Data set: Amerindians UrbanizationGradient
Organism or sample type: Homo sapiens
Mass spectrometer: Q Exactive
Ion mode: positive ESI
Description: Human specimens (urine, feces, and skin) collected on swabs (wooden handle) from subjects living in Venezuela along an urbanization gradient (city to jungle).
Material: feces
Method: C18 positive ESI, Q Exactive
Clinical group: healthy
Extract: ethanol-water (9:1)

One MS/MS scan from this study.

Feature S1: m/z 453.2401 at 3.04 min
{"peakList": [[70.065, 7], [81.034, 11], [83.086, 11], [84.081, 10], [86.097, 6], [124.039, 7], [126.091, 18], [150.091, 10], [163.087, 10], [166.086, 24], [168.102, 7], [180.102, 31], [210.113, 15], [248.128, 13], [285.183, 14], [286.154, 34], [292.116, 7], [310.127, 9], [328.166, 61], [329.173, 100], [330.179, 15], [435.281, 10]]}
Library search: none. No formula scored well. Fragments with one fitting formula: 150.091 C9H12NO+, 126.091 C7H12NO+, 124.039 C6H6NO2+, 86.097 C5H12N+, 84.081 C5H10N+, 83.086 C6H11+, 81.034 C5H5O+, 70.065 C4H8N+.
